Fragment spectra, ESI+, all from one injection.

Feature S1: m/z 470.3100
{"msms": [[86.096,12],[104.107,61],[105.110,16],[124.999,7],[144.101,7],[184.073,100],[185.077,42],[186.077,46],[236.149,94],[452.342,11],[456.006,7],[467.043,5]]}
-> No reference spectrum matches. No confident formula. Small ions: 104.107 C5H14NO+, 86.096 C5H12N+. Retention 16.8 min.

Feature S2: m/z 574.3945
{"msms": [[73.028,2],[86.096,5,"C5H12N+"],[104.107,100,"C5H14NO+"],[105.110,5],[132.102,36,"C6H14NO2+"],[133.105,2],[178.107,3],[472.363,6,"C26H50NO6+"],[574.394,20,"precursor"]]}
-> Ion C30H56NO9+, likely [M+H]+ of C30H55NO9; structure open. A better scan would help confirm this. (p = 0.70). Retention 18.0 min.

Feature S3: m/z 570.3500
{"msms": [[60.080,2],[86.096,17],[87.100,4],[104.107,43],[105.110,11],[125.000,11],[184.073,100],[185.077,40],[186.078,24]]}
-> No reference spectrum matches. No confident formula. Small ions: 104.107 C5H14NO+, 86.096 C5H12N+. Retention 17.9 min.

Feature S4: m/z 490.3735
{"msms": [[86.096,3],[104.107,100,"C5H14NO+"],[105.110,7],[132.102,24,"C6H14NO2+"],[490.374,26,"precursor"]]}
-> Likely LDGCC 16:0, CCCCCCCCCCCCCCCC(=O)OCC(O)COC(OCC[N+](C)(C)C)C(=O)[O-] or a close isomer (C26H51NO7, [M+H]+). (p = 0.84). Retention 17.8 min.
Structure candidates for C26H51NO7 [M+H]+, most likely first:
LDGCC 16:0, CCCCCCCCCCCCCCCC(=O)OCC(O)COC(OCC[N+](C)(C)C)C(=O)[O-], p=84%
not listed, p=16%

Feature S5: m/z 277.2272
{"msms": [[74.096,28,"C4H12N+"],[100.076,26,"C5H10NO+"],[193.134,49,"C11H17N2O+"],[235.181,100,"C14H23N2O+"],[277.227,26,"precursor"]]}
-> [M+H]+ of C17H28N2O; best candidate, uncertain: 3-[2,6-di(propan-2-yl)phenyl]-1,1-diethylurea, CCN(CC)C(=O)Nc1c(C(C)C)cccc1C(C)C. Likely class: Benzene and substituted derivatives. (p = 0.66). Retention 17.0 min.
Structure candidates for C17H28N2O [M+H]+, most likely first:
3-[2,6-di(propan-2-yl)phenyl]-1,1-diethylurea, CCN(CC)C(=O)Nc1c(C(C)C)cccc1C(C)C, p=66%
not listed, p=34%

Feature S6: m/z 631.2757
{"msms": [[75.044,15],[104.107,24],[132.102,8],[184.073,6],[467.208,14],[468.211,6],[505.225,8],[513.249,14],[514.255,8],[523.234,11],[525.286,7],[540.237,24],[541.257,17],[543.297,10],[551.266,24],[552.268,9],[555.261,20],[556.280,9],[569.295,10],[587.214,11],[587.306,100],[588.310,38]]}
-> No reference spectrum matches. No confident formula. Small ions: 132.102 C6H14NO2+, 104.107 C5H14NO+, 75.044 C3H7O2+. Retention 18.2 min.

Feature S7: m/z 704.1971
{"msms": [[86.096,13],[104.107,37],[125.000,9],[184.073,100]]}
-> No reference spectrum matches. No confident formula. Small ions: 104.107 C5H14NO+, 86.096 C5H12N+. Retention 17.8 min.

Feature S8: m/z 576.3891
{"msms": [[67.054,10,"C5H7+"],[79.054,17,"C6H7+"],[81.070,11,"C6H9+"],[91.054,19,"C7H7+"],[93.070,19,"C7H9+"],[95.085,12,"C7H11+"],[104.107,86,"C5H14NO+"],[105.070,14,"C8H9+"],[107.085,10,"C8H11+"],[117.070,12,"C9H9+"],[119.085,14,"C9H11+"],[121.101,8,"C9H13+"],[131.085,14,"C10H11+"],[132.102,10,"C6H14NO2+"],[133.101,11,"C10H13+"],[145.101,9,"C11H13+"],[192.123,100,"C8H18NO4+"],[193.126,9],[248.149,34,"C11H22NO5+"],[385.274,23,"C25H37O3+"],[386.278,6],[413.269,8,"C26H37O4+"]]}
-> Ion formula probably C33H54NO7+. (p = 0.82). Retention 17.1 min.

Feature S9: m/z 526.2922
{"msms": [[67.054,6,"C5H7+"],[71.073,9],[79.054,9,"C6H7+"],[81.070,7,"C6H9+"],[86.096,100,"C5H12N+"],[91.054,11,"C7H7+"],[93.070,11,"C7H9+"],[95.085,8,"C7H11+"],[105.070,10,"C8H9+"],[107.085,8,"C8H11+"],[117.070,4,"C9H9+"],[119.085,12,"C9H11+"],[121.101,5,"C9H13+"],[125.000,46,"C2H6O4P+"],[131.085,7,"C10H11+"],[133.101,7,"C10H13+"],[145.101,5,"C11H13+"],[163.015,38,"C5H8O4P+"],[181.026,42,"C5H10O5P+"],[184.073,21,"C5H15NO4P+"],[235.036,6,"C8H12O6P+"],[385.272,4]]}
-> A weak lead: LPE 22:6, C27H44NO7P, [M+H]+. (p = 0.52). Retention 17.7 min.

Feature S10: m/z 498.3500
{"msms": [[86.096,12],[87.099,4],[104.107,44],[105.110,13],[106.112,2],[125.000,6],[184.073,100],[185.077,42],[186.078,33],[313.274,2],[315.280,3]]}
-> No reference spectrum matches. No confident formula. Small ions: 104.107 C5H14NO+, 86.096 C5H12N+. Retention 18.2 min.

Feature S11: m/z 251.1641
{"msms": [[57.070,9,"C4H9+"],[139.039,13,"C7H7O3+"],[195.102,100,"C11H15O3+"],[233.153,2],[251.164,61,"precursor"]]}
-> [M+H]+ of C15H22O3; best candidate, uncertain: 3,5-Di-Tert-Butyl-4-Hydroxybenzoic Acid, CC(C)(C)c1cc(C(=O)O)cc(C(C)(C)C)c1O. (p = 0.57). Retention 16.7 min.
Structure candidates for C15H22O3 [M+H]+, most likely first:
3,5-Di-Tert-Butyl-4-Hydroxybenzoic Acid, CC(C)(C)c1cc(C(=O)O)cc(C(C)(C)C)c1O, p=57%
not listed, p=43%

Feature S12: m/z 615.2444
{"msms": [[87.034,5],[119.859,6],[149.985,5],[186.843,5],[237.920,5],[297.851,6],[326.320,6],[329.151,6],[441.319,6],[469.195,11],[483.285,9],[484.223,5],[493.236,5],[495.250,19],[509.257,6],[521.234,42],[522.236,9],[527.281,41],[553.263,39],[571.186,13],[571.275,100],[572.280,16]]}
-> Ion formula C33H35N4O8+; adduct and structure open. A better scan would help confirm this. Some main peaks are unassigned, so the spectrum may be mixed. Retention 17.7 min.

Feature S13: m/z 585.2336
{"msms": [[57.920,4],[117.040,4],[160.077,7],[171.866,4],[208.139,4],[246.070,4],[262.712,5],[271.145,5],[271.779,5],[289.135,4],[376.803,4],[395.229,5],[469.266,6],[479.251,14],[497.264,12],[505.222,34],[509.390,4],[513.261,16],[514.324,5],[523.247,11],[541.178,7],[541.243,100,"C31H33N4O5+"]]}
-> Ion C32H33N4O7+, likely [M+H]+ of C32H32N4O7; structure open. A better scan would help confirm this. (p = 0.78). Retention 18.4 min.

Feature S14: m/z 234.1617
{"msms": [[69.070,13,"C5H9+"],[81.069,19,"C6H9+"],[83.085,40,"C6H11+"],[95.085,12,"C7H11+"],[97.065,12,"C6H9O+"],[97.101,35,"C7H13+"],[100.076,20,"C5H10NO+"],[107.085,16,"C8H11+"],[111.080,16,"C7H11O+"],[114.091,20,"C6H12NO+"],[121.101,14,"C9H13+"],[125.096,15,"C8H13O+"],[128.106,12,"C7H14NO+"],[163.148,49],[181.159,25],[190.041,32],[198.046,14],[198.185,28,"C12H24NO+"],[214.042,32],[218.036,13],[222.046,37],[234.161,100,"precursor"]]}
-> Ion formula probably C12H25ClNO+. (p = 0.79). Retention 16.8 min.

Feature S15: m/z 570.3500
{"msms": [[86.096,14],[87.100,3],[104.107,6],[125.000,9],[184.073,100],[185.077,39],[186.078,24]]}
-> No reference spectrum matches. No confident formula. Small ions: 104.107 C5H14NO+, 86.096 C5H12N+. Retention 17.7 min.

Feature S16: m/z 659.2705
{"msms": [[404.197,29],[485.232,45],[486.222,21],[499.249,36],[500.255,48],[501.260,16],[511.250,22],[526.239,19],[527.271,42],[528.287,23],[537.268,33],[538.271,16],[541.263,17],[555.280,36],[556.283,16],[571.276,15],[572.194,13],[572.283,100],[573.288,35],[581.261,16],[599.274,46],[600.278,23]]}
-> Ion formula probably C35H39N4O9+. A better scan would help confirm this. Retention 16.5 min.

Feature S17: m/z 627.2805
{"msms": [[104.107,7,"C5H14NO+"],[149.095,5,"C10H13O+"],[151.075,5,"C9H11O2+"],[151.112,4,"C10H15O+"],[161.096,5,"C11H13O+"],[165.091,6,"C10H13O2+"],[184.073,25],[223.112,7,"C16H15O+"],[231.138,6,"C15H19O2+"],[435.221,5],[449.203,5,"C21H29N4O7+"],[464.230,6],[495.250,6,"C28H35N2O6+"],[507.239,36],[508.257,6],[539.245,6],[549.249,23,"C33H33N4O4+"],[565.296,5],[567.187,8],[567.261,100,"C33H35N4O5+"],[568.265,21],[609.288,9]]}
-> Ion formula probably C35H39N4O7+. (p = 0.51). Retention 17.5 min.

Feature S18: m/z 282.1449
{"msms": [[190.061,14],[208.072,16,"C9H10N3O3+"],[218.092,5,"C11H12N3O2+"],[236.103,100,"C11H14N3O3+"],[282.146,4,"precursor"]]}
-> [M+H]+ of C13H19N3O4; best candidate, uncertain: CCOC(=O)C(=CNc1cc(C)nn1C)C(=O)OCC. (p = 0.52). Retention 17.3 min.
Structure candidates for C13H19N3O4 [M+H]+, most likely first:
CCOC(=O)C(=CNc1cc(C)nn1C)C(=O)OCC, p=52%
CCOC(=O)C(=CNc1ccnn1CC)C(=O)OCC, p=6%
CCOC(=O)Nc1cc(NC(=O)OCC)c(C)nc1C, p=5%
not listed, p=37%

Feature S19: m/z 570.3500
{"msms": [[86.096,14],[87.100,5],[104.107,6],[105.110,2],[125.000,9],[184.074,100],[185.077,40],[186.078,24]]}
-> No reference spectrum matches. No confident formula. Small ions: 104.107 C5H14NO+, 86.096 C5H12N+. Retention 17.8 min.

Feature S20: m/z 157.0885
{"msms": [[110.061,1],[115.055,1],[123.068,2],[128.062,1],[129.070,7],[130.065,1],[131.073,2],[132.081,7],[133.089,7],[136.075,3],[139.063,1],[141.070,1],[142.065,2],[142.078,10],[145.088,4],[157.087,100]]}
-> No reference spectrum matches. No confident formula. Small ions: 142.065 C10H8N+, 141.070 C11H9+, 130.065 C9H8N+, 129.070 C10H9+, 115.055 C9H7+. Retention 16.6 min.

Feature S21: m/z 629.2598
{"msms": [[257.129,15,"C15H17N2O2+"],[439.213,27,"C27H27N4O2+"],[440.218,12],[469.187,12,"C27H25N4O4+"],[483.203,43,"C28H27N4O4+"],[484.208,26,"C25H30N3O7+"],[497.217,13,"C29H29N4O4+"],[511.233,16],[512.241,34],[513.244,12],[525.250,11,"C31H33N4O4+"],[553.244,9,"C32H33N4O5+"],[555.223,18,"C31H31N4O6+"],[556.231,97],[557.234,32],[569.257,24],[570.261,10],[583.274,37],[584.278,18],[585.197,11,"C31H29N4O8+"],[585.289,100],[586.292,36]]}
-> Ion C34H37N4O8+, likely [M+H]+ of C34H36N4O8; structure open. A better scan would help confirm this. (p = 0.91). Retention 16.3 min.

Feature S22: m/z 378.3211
{"msms": [[54.919,4],[55.054,10,"C4H7+"],[59.971,5],[73.065,100,"C4H9O+"],[101.990,5],[138.826,5],[142.034,15],[143.990,5],[153.161,5],[162.055,8],[234.948,4],[264.030,8],[276.129,5],[283.185,5],[306.298,5],[360.851,5],[363.166,13]]}
-> Ion formula probably C20H44NO5+. A better scan would help confirm this. (p = 0.71). Retention 18.0 min.

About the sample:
Source given for the study: environmental samples
MS platform: Q Exactive
Preparation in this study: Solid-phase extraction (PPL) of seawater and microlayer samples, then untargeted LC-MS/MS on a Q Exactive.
Extract: solid-phase extraction (PPL)
Setting: seaspray mesocosm
Material: total organic matter
Dataset: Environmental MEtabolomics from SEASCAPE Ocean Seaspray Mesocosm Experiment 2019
